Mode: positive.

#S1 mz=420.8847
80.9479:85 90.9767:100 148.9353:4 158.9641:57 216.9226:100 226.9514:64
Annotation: Likely inorganic or metal-containing ion. Confidence 0.80. Eluted at 0.6 min.

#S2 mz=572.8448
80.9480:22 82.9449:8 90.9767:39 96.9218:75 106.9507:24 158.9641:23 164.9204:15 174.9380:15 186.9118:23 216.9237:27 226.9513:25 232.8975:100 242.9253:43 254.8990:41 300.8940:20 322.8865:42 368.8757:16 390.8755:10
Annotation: Likely inorganic or metal-containing ion. Confidence 0.80. Eluted at 0.6 min.

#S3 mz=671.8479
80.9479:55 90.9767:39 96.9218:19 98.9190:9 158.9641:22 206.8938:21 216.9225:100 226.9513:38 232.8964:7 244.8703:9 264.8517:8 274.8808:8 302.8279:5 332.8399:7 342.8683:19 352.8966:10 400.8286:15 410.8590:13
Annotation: Likely inorganic or metal-containing ion. Confidence 0.80. Eluted at 0.6 min.

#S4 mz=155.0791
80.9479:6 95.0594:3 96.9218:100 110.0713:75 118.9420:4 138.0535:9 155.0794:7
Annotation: Ion formula probably C5H12N2NaO2+. The call may need more than this one scan. Much of the strong signal is not assigned to this ion. Eluted at 0.6 min.

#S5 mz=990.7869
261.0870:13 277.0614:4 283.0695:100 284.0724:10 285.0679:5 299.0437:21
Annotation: Likely salt cluster ion: C14H14O28Na14K+. This scan alone may not settle the call. Confidence 0.77. Eluted at 0.6 min.

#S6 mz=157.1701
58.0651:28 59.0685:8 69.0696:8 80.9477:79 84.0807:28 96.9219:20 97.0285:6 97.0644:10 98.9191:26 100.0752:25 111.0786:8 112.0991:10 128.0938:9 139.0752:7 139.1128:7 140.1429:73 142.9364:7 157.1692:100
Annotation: C9H21N2+; most likely C9H20N2 as [M+H]+. No structure assigned. Eluted at 0.6 min.

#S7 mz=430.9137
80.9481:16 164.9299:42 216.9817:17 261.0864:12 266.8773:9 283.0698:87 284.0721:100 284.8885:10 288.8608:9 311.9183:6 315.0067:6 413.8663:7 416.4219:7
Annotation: Likely inorganic or metal-containing ion. This scan alone may not settle the call. Confidence 0.78. Eluted at 0.6 min.

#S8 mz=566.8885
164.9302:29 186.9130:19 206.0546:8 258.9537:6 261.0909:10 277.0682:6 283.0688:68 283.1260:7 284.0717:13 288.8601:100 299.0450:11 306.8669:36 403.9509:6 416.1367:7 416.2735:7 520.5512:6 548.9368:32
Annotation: Likely inorganic or metal-containing ion. Confidence 0.80. Eluted at 0.6 min.

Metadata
Organism: Mus musculus
MS platform: Q Exactive HF
Sample: material: pancreatic islets
Project: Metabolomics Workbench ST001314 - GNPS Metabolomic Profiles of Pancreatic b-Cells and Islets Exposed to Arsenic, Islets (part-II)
